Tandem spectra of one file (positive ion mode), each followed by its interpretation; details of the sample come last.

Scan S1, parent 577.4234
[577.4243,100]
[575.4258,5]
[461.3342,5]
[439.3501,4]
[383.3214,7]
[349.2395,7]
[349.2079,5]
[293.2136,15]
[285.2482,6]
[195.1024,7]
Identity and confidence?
Formula: undetermined. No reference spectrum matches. RT = 10.4 min

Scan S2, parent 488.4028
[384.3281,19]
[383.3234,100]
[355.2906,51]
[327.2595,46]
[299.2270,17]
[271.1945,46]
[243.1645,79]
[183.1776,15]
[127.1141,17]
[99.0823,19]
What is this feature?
Formula: undetermined. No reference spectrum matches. RT = 10.4 min

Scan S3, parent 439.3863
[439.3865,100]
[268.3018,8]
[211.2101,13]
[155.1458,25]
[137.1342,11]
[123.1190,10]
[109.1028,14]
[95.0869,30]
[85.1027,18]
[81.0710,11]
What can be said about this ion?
Low-mass fragments fit 81.0710 C6H9+. Formula: undetermined. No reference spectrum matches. RT = 10.4 min

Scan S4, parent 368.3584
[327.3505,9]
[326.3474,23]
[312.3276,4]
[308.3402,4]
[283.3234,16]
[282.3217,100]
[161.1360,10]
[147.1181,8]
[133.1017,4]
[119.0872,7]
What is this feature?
Precursor loses C2H2O to 326.3474. Low-mass fragments fit 147.1181 C11H15+. Formula: undetermined. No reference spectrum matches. RT = 10.5 min

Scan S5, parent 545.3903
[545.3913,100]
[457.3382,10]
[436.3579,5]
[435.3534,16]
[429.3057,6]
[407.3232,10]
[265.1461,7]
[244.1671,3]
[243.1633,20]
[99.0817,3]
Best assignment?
Low-mass fragments fit 99.0817 C6H11O+. Formula: undetermined. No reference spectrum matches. RT = 10.5 min

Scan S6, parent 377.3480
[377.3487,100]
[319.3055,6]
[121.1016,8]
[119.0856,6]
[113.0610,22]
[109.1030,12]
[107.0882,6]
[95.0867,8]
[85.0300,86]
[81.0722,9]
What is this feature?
Low-mass fragments fit 121.1016 C9H13+, 119.0856 C9H11+, 113.0610 C6H9O2+, 95.0867 C7H11+. Formula: undetermined. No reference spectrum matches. RT = 10.6 min

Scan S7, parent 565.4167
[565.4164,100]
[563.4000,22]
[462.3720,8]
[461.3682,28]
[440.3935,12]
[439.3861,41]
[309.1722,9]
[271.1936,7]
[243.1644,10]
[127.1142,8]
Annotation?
Formula: undetermined. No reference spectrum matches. RT = 10.6 min

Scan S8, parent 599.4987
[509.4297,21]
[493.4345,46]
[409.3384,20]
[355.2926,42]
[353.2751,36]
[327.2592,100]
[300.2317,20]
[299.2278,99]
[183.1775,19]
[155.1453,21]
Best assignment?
Ion formula probably C37H68NaO4+. Another ion of the same compound would help confirm this. Some main peaks are unassigned, so the spectrum may be mixed. RT = 10.7 min

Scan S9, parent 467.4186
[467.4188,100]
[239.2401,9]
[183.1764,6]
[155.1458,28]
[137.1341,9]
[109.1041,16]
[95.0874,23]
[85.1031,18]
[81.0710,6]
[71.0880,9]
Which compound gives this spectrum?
Low-mass fragments fit 81.0710 C6H9+. Formula: undetermined. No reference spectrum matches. RT = 10.9 min

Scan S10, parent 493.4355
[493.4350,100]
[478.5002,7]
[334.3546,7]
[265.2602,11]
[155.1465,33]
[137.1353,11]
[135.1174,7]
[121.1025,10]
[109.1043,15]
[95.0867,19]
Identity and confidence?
Low-mass fragments fit 135.1174 C10H15+, 121.1025 C9H13+, 95.0867 C7H11+. Formula: undetermined. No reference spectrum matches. RT = 11.0 min

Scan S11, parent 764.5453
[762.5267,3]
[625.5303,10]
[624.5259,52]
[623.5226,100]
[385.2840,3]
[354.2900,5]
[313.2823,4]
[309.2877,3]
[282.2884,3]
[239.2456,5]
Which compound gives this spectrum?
Ion formula probably C40H79NO10P+. RT = 11.4 min.
Assigned peaks: 623.5226 = C38H71O6+

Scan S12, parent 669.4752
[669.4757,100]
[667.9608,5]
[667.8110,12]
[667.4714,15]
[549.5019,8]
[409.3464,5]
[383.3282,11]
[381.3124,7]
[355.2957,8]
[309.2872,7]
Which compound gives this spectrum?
Formula: undetermined. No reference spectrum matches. RT = 11.7 min

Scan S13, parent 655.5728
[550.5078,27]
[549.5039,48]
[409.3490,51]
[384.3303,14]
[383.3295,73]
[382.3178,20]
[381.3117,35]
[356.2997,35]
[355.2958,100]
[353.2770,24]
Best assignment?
Formula: undetermined. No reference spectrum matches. RT = 11.7 min

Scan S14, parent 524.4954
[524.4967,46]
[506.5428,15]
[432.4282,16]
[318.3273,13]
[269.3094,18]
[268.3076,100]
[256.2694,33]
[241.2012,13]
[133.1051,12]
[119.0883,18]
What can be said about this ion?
Formula: undetermined. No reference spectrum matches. RT = 12.2 min

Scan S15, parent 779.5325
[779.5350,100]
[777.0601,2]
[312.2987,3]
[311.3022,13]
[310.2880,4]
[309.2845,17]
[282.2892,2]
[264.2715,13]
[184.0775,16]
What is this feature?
Ion formula probably C41H77N2NaO8P+. Another ion of the same compound would help confirm this. RT = 12.5 min

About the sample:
Source given for the study: food metagenome
Mass spectrometer: maXis
This injection: food category: food_source_complex; method: C18 reverse phase UHPLC, ESI positive, Bruker maXis impact HD; setting: solid material, frozen; extract: ethanol-water (19:1); material: Custard
Data set: GFOP - Food - Beverage - Data set 1
